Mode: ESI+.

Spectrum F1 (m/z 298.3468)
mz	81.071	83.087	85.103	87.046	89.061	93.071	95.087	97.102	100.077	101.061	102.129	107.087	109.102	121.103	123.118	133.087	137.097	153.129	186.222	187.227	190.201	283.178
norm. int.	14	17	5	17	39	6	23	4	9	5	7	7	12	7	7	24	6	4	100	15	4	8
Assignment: Small ions: 102.129 C6H16N+, 93.071 C7H9+, 81.071 C6H9+. Elutes at 367 s.

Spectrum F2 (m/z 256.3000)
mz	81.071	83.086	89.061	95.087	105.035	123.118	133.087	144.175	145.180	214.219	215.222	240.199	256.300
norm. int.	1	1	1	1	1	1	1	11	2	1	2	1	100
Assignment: Best ion formula, uncertain: C17H38N+. Elutes at 367 s.
Annotated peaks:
  m/z 83.086 C6H11+
  m/z 144.175 C9H22N+
  m/z 256.300 precursor

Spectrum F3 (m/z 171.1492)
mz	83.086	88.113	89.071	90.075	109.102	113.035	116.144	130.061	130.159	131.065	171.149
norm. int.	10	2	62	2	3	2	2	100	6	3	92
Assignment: Likely formula C9H18N2O ([M+H]+, ion C9H19N2O+). Elutes at 367 s.

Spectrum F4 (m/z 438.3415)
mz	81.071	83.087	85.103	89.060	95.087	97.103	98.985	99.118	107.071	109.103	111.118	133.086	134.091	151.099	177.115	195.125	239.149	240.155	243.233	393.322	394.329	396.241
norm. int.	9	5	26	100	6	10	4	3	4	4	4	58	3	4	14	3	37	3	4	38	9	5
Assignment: Best ion formula, uncertain: C22H48NO7+. This spectrum alone may not be enough to confirm it. Elutes at 368 s.
Annotated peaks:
  m/z 81.071 C6H9+
  m/z 83.087 C6H11+
  m/z 89.060 C4H9O2+
  m/z 95.087 C7H11+
  m/z 111.118 C8H15+
  m/z 133.086 C6H13O3+
  m/z 177.115 C11H15NO+•
  m/z 239.149 C10H23O6+
  m/z 393.322 C21H45O6+

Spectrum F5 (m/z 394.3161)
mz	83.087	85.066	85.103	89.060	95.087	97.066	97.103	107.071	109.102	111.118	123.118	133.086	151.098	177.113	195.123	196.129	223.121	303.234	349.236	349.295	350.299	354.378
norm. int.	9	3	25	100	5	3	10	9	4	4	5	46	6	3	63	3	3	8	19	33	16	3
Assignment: Likely formula C20H40O6 ([M+NH4]+, ion C20H44NO6+). Elutes at 368 s.
Annotated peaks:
  m/z 89.060 C4H9O2+
  m/z 95.087 C7H11+
  m/z 107.071 C4H11O3+
  m/z 133.086 C6H13O3+
  m/z 151.098 C6H15O4+
  m/z 195.123 C8H19O5+
  m/z 349.295 C19H41O5+
Candidates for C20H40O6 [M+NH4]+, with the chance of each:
  11% CCCCCCCCCCCOCCOCCOCCOCCOC=O (in silico)
  3% CCCCCCCCC=COCCOCCOCCOCCOCCO (in silico)
  86% other

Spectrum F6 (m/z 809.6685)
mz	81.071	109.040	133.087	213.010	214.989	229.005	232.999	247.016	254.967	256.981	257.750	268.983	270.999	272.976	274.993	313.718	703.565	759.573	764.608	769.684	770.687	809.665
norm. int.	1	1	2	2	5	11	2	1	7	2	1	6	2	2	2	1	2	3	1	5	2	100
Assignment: Small ions: 133.087 C6H13O3+, 81.071 C6H9+. Often a marker: 133.087 (polyethylene glycol unit); isomers are possible. Elutes at 369 s.

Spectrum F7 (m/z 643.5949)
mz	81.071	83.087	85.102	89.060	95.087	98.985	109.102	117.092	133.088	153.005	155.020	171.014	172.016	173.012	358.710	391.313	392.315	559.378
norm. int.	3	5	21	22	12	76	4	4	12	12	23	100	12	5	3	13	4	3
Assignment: Small ions: 89.060 C4H9O2+, 85.102 C6H13+, 83.087 C6H11+. Often a marker: 89.060 (polyethylene glycol unit); isomers are possible. Elutes at 369 s.

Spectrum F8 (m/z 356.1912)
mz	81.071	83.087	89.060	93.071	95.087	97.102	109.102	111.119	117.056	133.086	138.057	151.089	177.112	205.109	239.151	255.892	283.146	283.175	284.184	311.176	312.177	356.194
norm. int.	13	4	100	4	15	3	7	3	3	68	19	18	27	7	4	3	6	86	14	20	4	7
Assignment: Best ion formula, uncertain: C14H30NO9+. This spectrum alone may not be enough to confirm it. Elutes at 369 s.
Annotated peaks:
  m/z 89.060 C4H9O2+
  m/z 109.102 C8H13+
  m/z 133.086 C6H13O3+
  m/z 177.112 C8H17O4+
  m/z 283.175 C12H27O7+
  m/z 356.194 precursor
Candidates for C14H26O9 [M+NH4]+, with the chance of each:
  24% CCOC(=O)COCCOCCOCCOCCOCC(=O)O
  76% other

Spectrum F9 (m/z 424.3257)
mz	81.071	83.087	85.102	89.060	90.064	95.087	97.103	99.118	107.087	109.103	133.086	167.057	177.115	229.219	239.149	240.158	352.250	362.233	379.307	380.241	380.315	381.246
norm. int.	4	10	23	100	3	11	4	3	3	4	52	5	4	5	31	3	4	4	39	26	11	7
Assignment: Best ion formula, uncertain: C21H46NO7+. Elutes at 370 s.
Annotated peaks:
  m/z 81.071 C6H9+
  m/z 85.102 C6H13+
  m/z 89.060 C4H9O2+
  m/z 133.086 C6H13O3+
  m/z 239.149 C10H23O6+
  m/z 379.307 C20H43O6+
Candidates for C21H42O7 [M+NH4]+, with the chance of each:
  13% CCCCCCCCCCOCCOCCOCCOCCOCCOC=O (in silico)
  87% other

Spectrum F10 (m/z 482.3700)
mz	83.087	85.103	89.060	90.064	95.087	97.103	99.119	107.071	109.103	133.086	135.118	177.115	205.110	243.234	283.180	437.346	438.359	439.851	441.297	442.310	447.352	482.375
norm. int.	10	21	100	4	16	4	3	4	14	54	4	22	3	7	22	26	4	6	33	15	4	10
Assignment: Best ion formula, uncertain: C24H52NO8+. This scan alone may not settle the call. Elutes at 370 s.
Annotated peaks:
  m/z 83.087 C6H11+
  m/z 89.060 C4H9O2+
  m/z 107.071 C4H11O3+
  m/z 133.086 C6H13O3+
  m/z 177.115 C11H15NO+•
  m/z 437.346 C23H49O7+
  m/z 482.375 precursor

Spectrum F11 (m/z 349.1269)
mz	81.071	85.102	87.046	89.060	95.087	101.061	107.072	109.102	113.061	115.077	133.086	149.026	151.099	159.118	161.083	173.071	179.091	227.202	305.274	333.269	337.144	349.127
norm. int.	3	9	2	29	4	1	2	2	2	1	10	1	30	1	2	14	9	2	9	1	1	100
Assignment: Small ions: 113.061 C6H9O2+, 109.102 C8H13+, 95.087 C7H11+, 89.060 C4H9O2+, 85.102 C6H13+, 81.071 C6H9+. Often a marker: 89.060 (polyethylene glycol unit); isomers are possible. Elutes at 370 s.

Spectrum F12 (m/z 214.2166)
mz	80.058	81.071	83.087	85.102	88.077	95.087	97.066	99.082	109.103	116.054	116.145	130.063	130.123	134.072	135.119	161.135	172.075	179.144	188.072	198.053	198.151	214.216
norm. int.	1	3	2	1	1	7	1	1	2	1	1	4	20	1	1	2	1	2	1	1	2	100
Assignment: Likely formula C13H27NO ([M+H]+, ion C13H28NO+). Elutes at 371 s.
Annotated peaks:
  m/z 81.071 C6H9+
  m/z 83.087 C6H11+
  m/z 85.102 C6H13+
  m/z 88.077 C4H10NO+
  m/z 97.066 C6H9O+
  m/z 99.082 C6H11O+
  m/z 130.123 C7H16NO+
  m/z 214.216 precursor

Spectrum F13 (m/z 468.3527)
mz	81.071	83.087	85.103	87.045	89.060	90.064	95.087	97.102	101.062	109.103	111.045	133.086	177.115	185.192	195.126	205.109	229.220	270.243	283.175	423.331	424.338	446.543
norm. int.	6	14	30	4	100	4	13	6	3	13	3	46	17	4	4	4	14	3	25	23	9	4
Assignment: Losses from the precursor: CH3NO to 423.331. Small ions: 97.102 C7H13+, 89.060 C4H9O2+, 81.071 C6H9+. Often a marker: 89.060 (polyethylene glycol unit); isomers are possible. Formula candidates: C23H50NO8+, score 0.29. Elutes at 372 s.

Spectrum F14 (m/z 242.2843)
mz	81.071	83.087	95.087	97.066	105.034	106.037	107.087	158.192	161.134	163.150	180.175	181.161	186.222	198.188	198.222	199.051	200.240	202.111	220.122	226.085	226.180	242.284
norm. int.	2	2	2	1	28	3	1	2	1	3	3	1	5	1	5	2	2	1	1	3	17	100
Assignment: Best ion formula, uncertain: C16H36N+. This scan alone may not settle the call. Elutes at 373 s.

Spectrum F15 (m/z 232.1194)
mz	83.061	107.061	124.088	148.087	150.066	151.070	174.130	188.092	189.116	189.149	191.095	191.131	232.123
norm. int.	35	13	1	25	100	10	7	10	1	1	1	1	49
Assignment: Likely formula C11H13N5O ([M+H]+, ion C11H14N5O+). This scan alone may not settle the call. Elutes at 373 s.
Annotated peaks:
  m/z 83.061 C4H7N2+
  m/z 107.061 C6H7N2+
  m/z 148.087 C8H10N3+
  m/z 150.066 C7H8N3O+

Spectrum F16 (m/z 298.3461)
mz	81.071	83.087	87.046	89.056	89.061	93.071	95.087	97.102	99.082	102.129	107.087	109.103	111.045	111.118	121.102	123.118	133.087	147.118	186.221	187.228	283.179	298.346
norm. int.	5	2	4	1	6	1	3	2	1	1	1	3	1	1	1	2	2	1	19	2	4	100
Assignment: Small ions: 97.102 C7H13+, 83.087 C6H11+. Elutes at 373 s.

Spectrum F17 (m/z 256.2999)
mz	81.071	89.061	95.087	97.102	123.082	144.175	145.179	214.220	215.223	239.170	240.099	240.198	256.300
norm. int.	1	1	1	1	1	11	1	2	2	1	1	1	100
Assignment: Best ion formula, uncertain: C17H38N+. Elutes at 373 s.
Annotated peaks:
  m/z 97.102 C7H13+
  m/z 144.175 C9H22N+
  m/z 256.300 precursor

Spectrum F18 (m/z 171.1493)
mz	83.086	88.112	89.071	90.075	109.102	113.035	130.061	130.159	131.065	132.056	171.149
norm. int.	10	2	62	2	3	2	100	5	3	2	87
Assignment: Likely formula C9H18N2O ([M+H]+, ion C9H19N2O+). Elutes at 374 s.

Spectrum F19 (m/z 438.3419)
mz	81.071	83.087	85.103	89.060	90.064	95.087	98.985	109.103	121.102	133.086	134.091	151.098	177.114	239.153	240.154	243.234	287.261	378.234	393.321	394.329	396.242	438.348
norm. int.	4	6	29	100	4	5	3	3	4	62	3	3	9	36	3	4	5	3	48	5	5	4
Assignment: Best ion formula, uncertain: C22H48NO7+. This spectrum alone may not be enough to confirm it. Elutes at 374 s.
Annotated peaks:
  m/z 83.087 C6H11+
  m/z 89.060 C4H9O2+
  m/z 95.087 C7H11+
  m/z 121.102 C9H13+
  m/z 133.086 C6H13O3+
  m/z 239.153 C13H21NO3+•
  m/z 243.234 C15H31O2+
  m/z 287.261 C17H35O3+
  m/z 393.321 C21H45O6+
  m/z 438.348 precursor

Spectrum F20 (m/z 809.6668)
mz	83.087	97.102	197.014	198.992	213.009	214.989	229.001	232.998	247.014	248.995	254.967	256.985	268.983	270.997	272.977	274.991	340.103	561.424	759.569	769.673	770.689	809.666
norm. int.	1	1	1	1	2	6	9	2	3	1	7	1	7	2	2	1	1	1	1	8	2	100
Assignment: Small ions: 97.102 C7H13+, 83.087 C6H11+. Elutes at 374 s.

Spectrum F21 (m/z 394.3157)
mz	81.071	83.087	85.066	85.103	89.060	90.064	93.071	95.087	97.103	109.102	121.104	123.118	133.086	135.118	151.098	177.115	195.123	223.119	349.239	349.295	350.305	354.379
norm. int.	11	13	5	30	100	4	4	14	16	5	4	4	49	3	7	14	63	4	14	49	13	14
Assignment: Likely formula C20H40O6 ([M+NH4]+, ion C20H44NO6+). Elutes at 375 s.
Annotated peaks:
  m/z 81.071 C6H9+
  m/z 85.066 C5H9O+
  m/z 89.060 C4H9O2+
  m/z 93.071 C7H9+
  m/z 109.102 C8H13+
  m/z 133.086 C6H13O3+
  m/z 151.098 C6H15O4+
  m/z 177.115 C11H15NO+•
  m/z 195.123 C8H19O5+
  m/z 223.119 C9H19O6+
  m/z 349.295 C19H41O5+
Candidates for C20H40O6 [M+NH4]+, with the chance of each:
  11% CCCCCCCCCCCOCCOCCOCCOCCOC=O (in silico)
  3% CCCCCCCCC=COCCOCCOCCOCCOCCO (in silico)
  86% other

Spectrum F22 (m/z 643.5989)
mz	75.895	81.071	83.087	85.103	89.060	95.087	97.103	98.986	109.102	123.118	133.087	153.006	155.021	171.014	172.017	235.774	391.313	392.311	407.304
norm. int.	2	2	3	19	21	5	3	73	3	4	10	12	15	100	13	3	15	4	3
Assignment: Small ions: 95.087 C7H11+, 89.060 C4H9O2+. Often a marker: 89.060 (polyethylene glycol unit); isomers are possible. Elutes at 375 s.

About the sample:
MS platform: Q Exactive
Run type: blank
Study: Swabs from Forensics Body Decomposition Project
